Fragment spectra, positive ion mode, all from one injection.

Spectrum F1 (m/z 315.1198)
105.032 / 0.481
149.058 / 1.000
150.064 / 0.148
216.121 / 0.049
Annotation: [M+H]+ of C18H18O5, probably Diethylene glycol dibenzoate, O=C(OCCOCCOC(=O)c1ccccc1)c1ccccc1. A better scan would help confirm this. Estimated probability 0.76. Elutes at 1.4 min.
Annotated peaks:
  105.032: C7H5O+ benzoyl
  149.058: C9H9O2+ (*CCOC(=O)c1ccccc1)
Structure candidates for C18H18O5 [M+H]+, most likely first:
  Diethylene glycol dibenzoate, O=C(OCCOCCOC(=O)c1ccccc1)c1ccccc1: 0.76
  not listed: 0.24

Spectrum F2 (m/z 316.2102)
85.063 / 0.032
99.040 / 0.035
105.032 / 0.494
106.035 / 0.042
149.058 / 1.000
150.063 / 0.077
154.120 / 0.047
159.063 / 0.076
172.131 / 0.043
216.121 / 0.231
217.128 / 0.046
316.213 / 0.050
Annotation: The ion is C16H30NO5+. A better scan would help confirm this. Some main peaks are unassigned, so the spectrum may be mixed. Elutes at 1.4 min.

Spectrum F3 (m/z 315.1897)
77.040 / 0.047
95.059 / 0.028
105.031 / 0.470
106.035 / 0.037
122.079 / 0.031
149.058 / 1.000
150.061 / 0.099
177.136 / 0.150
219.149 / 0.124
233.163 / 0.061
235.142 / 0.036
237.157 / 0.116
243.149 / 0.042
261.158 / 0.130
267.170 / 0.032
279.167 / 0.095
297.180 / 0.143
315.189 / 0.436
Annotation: Losses from the precursor: H2O to 297.180, 3 H2O to 261.158. Elutes at 2.1 min.

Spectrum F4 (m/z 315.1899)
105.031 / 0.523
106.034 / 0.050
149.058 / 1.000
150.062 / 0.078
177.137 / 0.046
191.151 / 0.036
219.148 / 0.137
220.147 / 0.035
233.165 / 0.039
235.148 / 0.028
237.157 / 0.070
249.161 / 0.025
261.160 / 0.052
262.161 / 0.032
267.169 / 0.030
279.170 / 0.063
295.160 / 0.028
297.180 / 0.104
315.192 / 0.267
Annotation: Ion formula probably C15H27N2O5+. A better scan would help confirm this. Elutes at 2.2 min.

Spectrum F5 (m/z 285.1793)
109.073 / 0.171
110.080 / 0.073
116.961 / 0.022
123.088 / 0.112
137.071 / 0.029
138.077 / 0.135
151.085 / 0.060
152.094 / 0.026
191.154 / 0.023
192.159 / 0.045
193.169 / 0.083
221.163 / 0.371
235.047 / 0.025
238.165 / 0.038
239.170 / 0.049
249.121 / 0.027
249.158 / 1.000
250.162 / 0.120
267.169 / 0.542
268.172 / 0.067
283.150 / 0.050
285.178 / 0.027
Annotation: Likely formula C14H24N2O4 ([M+H]+, ion C14H25N2O4+). A better scan would help confirm this. Estimated probability 0.83. Elutes at 2.3 min.
Annotated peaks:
  138.077: C4H12NO4+
  192.159: C9H22NO3+
  193.169: C12H21N2+
  249.158: C14H21N2O2+
  267.169: C14H23N2O3+
  285.178: precursor
Structure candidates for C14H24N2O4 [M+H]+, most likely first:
  CC(C)(C)CCc1cn2c(n1)C(O)C(O)C(O)C2CO: 0.13
  CCCCCCc1cnc(C(O)C(O)C(O)CO)cn1 (in silico): 0.03
  not listed: 0.84

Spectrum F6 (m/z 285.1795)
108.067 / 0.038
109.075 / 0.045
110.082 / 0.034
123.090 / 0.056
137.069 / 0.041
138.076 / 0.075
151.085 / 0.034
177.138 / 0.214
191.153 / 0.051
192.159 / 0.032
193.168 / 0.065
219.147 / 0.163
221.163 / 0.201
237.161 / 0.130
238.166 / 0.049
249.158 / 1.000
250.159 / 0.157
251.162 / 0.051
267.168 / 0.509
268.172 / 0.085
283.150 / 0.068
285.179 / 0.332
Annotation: Likely formula C14H24N2O4 ([M+H]+, ion C14H25N2O4+). A better scan would help confirm this. Estimated probability 0.86. Elutes at 2.3 min.
Annotated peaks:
  109.075: C6H9N2+
  123.090: C7H11N2+
  138.076: C4H12NO4+
  177.138: C11H17N2+
  191.153: C12H19N2+
  221.163: C13H21N2O+
  237.161: C13H21N2O2+
  249.158: C14H21N2O2+
  267.168: C14H23N2O3+
  285.179: precursor
Structure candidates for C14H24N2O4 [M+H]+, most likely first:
  CC(C)(C)CCc1cn2c(n1)C(O)C(O)C(O)C2CO: 0.15
  CCCCCCc1cnc(C(O)C(O)C(O)CO)cn1 (in silico): 0.03
  not listed: 0.82

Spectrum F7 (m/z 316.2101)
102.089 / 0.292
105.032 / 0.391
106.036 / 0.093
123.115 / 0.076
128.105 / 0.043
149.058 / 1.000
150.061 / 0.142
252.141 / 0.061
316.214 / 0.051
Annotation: Ion formula probably C16H30NO5+. Class: Fatty Acyls. A better scan would help confirm this. Estimated probability 0.87. Elutes at 2.4 min.
Annotated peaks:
  105.032: C7H5O+
  123.115: C9H15+
  128.105: C7H14NO+
  149.058: C9H9O2+
  316.214: precursor

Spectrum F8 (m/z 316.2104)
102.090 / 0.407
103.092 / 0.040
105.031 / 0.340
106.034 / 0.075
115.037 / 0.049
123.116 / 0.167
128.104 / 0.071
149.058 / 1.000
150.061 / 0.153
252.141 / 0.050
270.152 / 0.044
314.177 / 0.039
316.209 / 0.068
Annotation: Tentatively the lipid CAR 9:1;O (C16H29NO5, [M+H]+). A better scan would help confirm this. Estimated probability 0.63. Elutes at 2.4 min.
Annotated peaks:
  102.090: C5H12NO+
  123.116: C9H15+
  149.058: C9H9O2+
  316.209: precursor

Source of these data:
Organism or sample type: Homo sapiens
Instrument: maXis
Method: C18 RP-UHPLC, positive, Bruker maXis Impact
Treatment: before probiotic supplement
Clinical group: pregnant
Material: rectal swab
Dataset: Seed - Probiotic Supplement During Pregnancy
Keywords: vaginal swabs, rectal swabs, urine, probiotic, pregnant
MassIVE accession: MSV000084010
